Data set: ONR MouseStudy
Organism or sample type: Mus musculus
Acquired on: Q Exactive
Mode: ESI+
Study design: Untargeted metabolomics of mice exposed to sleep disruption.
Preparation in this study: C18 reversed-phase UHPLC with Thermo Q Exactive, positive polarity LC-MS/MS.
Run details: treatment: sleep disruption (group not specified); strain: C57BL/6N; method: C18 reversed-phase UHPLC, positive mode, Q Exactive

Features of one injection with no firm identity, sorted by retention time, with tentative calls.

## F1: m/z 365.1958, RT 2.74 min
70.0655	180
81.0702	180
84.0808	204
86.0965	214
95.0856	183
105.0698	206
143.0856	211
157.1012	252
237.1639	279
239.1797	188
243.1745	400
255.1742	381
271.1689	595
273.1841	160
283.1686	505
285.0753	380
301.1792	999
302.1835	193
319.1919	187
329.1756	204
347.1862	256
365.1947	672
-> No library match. No formula scored well. Precursor loses H2O to 347.1862, 2 H2O to 329.1756, CH2O2 to 319.1919, CH2O2 + H2O to 301.1792. Low-mass fragments fit 157.1012 C12H13+, 143.0856 C11H11+, 105.0698 C8H9+, 95.0856 C7H11+, 86.0965 C5H12N+, 84.0808 C5H10N+, 81.0702 C6H9+, 70.0655 C4H8N+. Commonly read as 86.0965 (leucine or isoleucine immonium), 84.0808 (lysine or pipecolate immonium), 70.0655 (proline immonium), though other structures fit.

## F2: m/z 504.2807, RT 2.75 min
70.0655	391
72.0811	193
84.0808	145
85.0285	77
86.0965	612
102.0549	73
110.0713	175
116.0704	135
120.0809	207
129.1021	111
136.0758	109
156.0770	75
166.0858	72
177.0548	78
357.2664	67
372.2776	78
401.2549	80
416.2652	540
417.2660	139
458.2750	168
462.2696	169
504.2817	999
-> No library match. No formula scored well. Precursor loses C2H2O to 462.2696, CH2O2 to 458.2750. Low-mass fragments fit 136.0758 C8H10NO+, 120.0809 C8H10N+, 116.0704 C5H10NO2+, 102.0549 C4H8NO2+, 86.0965 C5H12N+, 85.0285 C4H5O2+, 84.0808 C5H10N+, 72.0811 C4H10N+, 70.0655 C4H8N+. Commonly read as 136.0758 (tyrosine immonium), 120.0809 (phenylalanine immonium), 86.0965 (leucine or isoleucine immonium), though other structures fit.

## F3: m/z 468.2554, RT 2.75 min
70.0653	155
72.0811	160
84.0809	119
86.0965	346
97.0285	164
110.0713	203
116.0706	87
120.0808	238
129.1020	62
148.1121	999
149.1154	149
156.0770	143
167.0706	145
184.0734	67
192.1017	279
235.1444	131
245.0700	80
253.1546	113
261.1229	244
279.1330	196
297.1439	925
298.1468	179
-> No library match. No formula scored well. Low-mass fragments fit 148.1121 C10H14N+, 120.0808 C8H10N+, 116.0706 C5H10NO2+, 97.0285 C5H5O2+, 86.0965 C5H12N+, 84.0809 C5H10N+, 72.0811 C4H10N+, 70.0653 C4H8N+. Commonly read as 120.0808 (phenylalanine immonium), 70.0653 (proline immonium), though other structures fit.
